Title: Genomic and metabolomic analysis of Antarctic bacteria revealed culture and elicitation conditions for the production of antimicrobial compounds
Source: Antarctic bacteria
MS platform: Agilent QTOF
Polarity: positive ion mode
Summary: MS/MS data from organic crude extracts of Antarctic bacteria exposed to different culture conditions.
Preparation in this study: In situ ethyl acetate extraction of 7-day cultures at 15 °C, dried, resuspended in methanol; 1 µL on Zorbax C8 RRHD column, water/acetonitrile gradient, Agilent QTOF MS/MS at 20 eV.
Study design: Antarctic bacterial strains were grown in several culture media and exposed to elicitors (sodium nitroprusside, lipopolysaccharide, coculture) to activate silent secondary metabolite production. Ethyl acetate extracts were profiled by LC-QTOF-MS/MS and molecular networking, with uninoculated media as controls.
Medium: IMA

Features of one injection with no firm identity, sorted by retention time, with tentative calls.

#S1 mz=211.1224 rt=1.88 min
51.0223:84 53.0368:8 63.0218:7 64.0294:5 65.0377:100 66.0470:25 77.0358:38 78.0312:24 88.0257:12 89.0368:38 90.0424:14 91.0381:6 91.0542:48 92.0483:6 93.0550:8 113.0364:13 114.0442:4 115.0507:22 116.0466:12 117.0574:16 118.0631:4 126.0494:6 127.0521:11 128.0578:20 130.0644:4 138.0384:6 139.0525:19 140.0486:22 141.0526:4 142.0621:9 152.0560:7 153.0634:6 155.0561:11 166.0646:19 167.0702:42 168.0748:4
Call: Likely formula C14H14N2 ([M+H]+, ion C14H15N2+).
Ranked candidates for C14H14N2 [M+H]+: N,N-diphenylaziridin-1-amine, c1ccc(N(c2ccccc2)N2CC2)cc1, p=0.07 | 2-ethenyl-1,1-diphenylhydrazine, C=CNN(c1ccccc1)c1ccccc1, p=0.05 | other, p=0.88
Peaks: m/z 166.0646 C12H8N+ | m/z 140.0486 C10H6N+ | m/z 139.0525 C11H7+ | m/z 92.0483 C6H6N+ | m/z 91.0542 C7H7+ | m/z 89.0368 C7H5+ | m/z 65.0377 C5H5+ | m/z 63.0218 C5H3+ | m/z 53.0368 C4H5+ | m/z 51.0223 C4H3+

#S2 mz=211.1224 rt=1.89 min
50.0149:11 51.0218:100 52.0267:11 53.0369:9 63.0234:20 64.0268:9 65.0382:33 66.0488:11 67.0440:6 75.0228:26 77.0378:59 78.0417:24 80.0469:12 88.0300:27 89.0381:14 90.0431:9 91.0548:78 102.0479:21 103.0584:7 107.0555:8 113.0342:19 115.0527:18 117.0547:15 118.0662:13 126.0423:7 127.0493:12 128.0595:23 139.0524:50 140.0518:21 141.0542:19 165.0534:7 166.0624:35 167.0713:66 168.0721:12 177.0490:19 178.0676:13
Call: Likely formula C14H14N2 ([M+H]+, ion C14H15N2+).
Ranked candidates for C14H14N2 [M+H]+: N,N-diphenylaziridin-1-amine, c1ccc(N(c2ccccc2)N2CC2)cc1, p=0.07 | 2-ethenyl-1,1-diphenylhydrazine, C=CNN(c1ccccc1)c1ccccc1, p=0.05 | other, p=0.88
Peaks: m/z 139.0524 C11H7+ | m/z 118.0662 C8H8N+ | m/z 115.0527 C9H7+ | m/z 91.0548 C7H7+ | m/z 89.0381 C7H5+ | m/z 77.0378 C6H5+ | m/z 65.0382 C5H5+ | m/z 63.0234 C5H3+ | m/z 53.0369 C4H5+ | m/z 51.0218 C4H3+

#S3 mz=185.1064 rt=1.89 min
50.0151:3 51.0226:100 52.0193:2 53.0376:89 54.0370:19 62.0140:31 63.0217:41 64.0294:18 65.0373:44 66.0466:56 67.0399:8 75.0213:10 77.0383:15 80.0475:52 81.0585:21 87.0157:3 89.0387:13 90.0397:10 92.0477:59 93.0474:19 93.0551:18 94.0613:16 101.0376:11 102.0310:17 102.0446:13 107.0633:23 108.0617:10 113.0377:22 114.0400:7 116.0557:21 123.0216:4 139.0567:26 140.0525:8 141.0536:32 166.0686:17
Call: Likely formula C12H12N2 ([M+H]+, ion C12H13N2+). This scan alone may not settle the call.
Peaks: m/z 113.0377 C9H5+ | m/z 101.0376 C8H5+ | m/z 92.0477 C6H6N+ | m/z 89.0387 C7H5+ | m/z 77.0383 C6H5+ | m/z 65.0373 C5H5+ | m/z 63.0217 C5H3+ | m/z 53.0376 C4H5+ | m/z 51.0226 C4H3+
